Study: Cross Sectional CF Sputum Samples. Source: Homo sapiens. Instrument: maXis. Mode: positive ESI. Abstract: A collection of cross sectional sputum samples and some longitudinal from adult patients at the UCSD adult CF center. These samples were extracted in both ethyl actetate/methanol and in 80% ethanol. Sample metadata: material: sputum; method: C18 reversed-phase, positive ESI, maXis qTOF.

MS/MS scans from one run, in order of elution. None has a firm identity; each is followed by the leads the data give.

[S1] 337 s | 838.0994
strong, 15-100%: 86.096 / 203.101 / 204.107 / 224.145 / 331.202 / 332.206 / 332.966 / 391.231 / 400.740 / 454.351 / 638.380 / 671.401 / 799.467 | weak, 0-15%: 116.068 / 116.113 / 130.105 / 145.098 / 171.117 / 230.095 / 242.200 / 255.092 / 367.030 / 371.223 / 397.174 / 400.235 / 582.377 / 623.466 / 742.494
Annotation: Fragments with one fitting formula: 171.117 C13H15+, 86.096 C5H12N+. Often a marker: 86.096 (leucine or isoleucine immonium); isomers are possible. No formula scored well. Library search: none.

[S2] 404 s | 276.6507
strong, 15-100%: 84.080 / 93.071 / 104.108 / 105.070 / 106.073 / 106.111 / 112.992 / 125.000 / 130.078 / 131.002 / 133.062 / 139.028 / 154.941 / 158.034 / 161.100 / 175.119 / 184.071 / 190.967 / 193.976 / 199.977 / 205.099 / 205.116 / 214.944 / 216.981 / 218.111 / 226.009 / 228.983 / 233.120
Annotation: No formula scored well. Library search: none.

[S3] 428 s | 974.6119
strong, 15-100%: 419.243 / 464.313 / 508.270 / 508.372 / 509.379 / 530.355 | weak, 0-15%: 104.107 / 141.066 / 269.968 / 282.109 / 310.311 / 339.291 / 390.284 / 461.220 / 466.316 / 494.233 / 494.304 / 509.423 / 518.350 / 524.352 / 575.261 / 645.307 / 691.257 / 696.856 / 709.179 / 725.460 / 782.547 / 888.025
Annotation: Fragments with one fitting formula: 141.066 C6H9N2O2+, 104.107 C5H14NO+. No formula scored well. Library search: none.

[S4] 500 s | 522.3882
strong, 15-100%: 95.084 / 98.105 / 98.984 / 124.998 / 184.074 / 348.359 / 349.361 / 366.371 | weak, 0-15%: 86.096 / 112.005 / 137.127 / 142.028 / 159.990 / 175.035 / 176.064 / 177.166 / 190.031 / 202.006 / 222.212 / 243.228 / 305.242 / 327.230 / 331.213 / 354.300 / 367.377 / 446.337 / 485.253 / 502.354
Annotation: Fragments with one fitting formula: 86.096 C5H12N+. No formula scored well. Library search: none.

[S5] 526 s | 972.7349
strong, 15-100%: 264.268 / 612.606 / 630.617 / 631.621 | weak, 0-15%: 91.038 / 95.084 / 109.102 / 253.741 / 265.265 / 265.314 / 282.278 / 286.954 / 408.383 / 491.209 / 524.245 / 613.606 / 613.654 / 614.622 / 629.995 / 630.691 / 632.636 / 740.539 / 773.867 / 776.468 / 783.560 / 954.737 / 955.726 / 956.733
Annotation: C54H102NO13+; most likely C54H101NO13 as [M+H]+. No structure assigned. A better scan would help confirm this.
Fragment ions: 91.038: C3H7O3+ | 95.084: C7H11+ | 109.102: C8H13+ | 264.268: C18H34N+ | 282.278: C18H36NO+ | 408.383: C26H50NO2+ | 612.606: C42H78NO+ | 614.622: C42H80NO+ | 630.617: C42H80NO2+ | 630.691: C44H88N+ | 632.636: C42H82NO2+ | 783.560: C44H79O11+ | 955.726: C54H101NO12+•

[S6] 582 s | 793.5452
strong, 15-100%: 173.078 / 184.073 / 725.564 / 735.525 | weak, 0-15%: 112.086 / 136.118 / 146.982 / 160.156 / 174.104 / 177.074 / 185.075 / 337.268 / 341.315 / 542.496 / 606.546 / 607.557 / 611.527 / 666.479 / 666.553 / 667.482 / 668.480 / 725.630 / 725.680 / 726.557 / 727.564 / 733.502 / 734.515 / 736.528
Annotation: C44H78N2O8P+; most likely C44H77N2O8P as [M+H]+. No structure assigned.
Fragment ions: 184.073: C5H15NO4P+ | 337.268: C16H37N2O5+ | 341.315: C20H41N2O2+ | 542.496: C36H64NO2+ | 606.546: C38H72NO4+ | 668.480: C41H67NO4P+ | 734.515: C42H73NO7P+ loss of C2H5NO

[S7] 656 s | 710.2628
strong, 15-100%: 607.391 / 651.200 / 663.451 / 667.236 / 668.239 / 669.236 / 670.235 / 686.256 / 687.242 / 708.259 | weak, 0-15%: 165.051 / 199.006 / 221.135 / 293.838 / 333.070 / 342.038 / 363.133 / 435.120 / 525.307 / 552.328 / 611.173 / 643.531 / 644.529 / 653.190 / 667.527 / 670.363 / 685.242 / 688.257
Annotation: No formula scored well. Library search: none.

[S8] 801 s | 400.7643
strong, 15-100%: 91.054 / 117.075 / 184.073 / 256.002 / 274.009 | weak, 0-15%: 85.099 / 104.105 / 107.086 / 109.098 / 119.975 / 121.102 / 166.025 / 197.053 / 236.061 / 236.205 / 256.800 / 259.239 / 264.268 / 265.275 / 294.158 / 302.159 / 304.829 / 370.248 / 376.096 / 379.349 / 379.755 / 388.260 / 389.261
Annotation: Fragments with one fitting formula: 121.102 C9H13+, 107.086 C8H11+, 91.054 C7H7+. Often a marker: 91.054 (benzyl or tropylium); isomers are possible. No formula scored well. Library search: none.
